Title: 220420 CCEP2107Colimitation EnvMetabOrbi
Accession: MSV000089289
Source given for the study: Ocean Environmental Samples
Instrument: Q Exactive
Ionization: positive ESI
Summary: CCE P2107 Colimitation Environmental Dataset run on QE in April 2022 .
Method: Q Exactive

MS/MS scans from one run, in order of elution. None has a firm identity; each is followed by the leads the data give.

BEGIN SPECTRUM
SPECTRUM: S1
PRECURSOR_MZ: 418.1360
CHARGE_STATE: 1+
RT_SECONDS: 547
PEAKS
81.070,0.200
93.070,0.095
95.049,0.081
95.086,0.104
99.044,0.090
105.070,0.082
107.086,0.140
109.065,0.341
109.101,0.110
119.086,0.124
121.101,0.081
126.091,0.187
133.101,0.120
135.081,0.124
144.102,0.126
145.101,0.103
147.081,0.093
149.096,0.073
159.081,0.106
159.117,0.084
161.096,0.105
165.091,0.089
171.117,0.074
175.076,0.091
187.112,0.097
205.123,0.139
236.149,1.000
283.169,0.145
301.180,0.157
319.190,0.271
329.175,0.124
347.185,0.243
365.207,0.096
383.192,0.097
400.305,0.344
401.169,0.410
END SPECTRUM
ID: Low-mass fragments fit 171.117 C13H15+, 159.117 C12H15+, 149.096 C10H13O+, 145.101 C11H13+, 144.102 C7H14NO2+, 135.081 C9H11O+, 133.101 C10H13+, 126.091 C7H12NO+, 121.101 C9H13+, 119.086 C9H11+, 109.101 C8H13+, 109.065 C7H9O+, 107.086 C8H11+, 105.070 C8H9+, 99.044 C5H7O2+, 95.086 C7H11+, 95.049 C6H7O+, 93.070 C7H9+, 81.070 C6H9+.

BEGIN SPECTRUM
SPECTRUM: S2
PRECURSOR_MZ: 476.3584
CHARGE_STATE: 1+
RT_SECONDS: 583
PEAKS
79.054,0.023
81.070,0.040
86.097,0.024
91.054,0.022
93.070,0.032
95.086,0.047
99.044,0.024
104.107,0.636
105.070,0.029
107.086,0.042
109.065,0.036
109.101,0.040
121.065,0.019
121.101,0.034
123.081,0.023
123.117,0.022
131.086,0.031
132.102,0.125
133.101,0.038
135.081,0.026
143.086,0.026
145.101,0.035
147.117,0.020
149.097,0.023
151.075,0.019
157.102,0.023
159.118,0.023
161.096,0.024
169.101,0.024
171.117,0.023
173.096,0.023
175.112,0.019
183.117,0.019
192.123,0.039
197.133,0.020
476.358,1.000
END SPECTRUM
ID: Best ion formula, uncertain: C25H50NO7+. (p = 0.70).
Possible structures for C25H49NO7 [M+H]+ (probability): CCCCCCCCCCCCCCC(=O)OCC(O)COC(OCC[N+](C)(C)C)C(=O)[O-], p=0.27; something else, p=0.73
Fragment ions: m/z 81.070 C6H9+; m/z 93.070 C7H9+; m/z 95.086 C7H11+; m/z 104.107 C5H14NO+; m/z 105.070 C8H9+; m/z 107.086 C8H11+; m/z 109.065 C7H9O+; m/z 109.101 C8H13+; m/z 121.101 C9H13+; m/z 131.086 C10H11+; m/z 132.102 C6H14NO2+; m/z 133.101 C10H13+; m/z 135.081 C9H11O+; m/z 143.086 C11H11+; m/z 145.101 C11H13+; m/z 192.123 C8H18NO4+; m/z 476.358 C25H50NO7+ (precursor)

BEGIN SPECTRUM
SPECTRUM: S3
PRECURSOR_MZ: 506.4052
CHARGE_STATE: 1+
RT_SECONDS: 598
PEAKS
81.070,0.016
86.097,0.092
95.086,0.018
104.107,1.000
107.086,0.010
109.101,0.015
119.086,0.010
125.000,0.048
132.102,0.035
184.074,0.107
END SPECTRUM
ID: Low-mass fragments fit 104.107 C5H14NO+, 86.097 C5H12N+. Tentative formulas, best first: C27H56NO7+ (score 0.88, explains 92%).
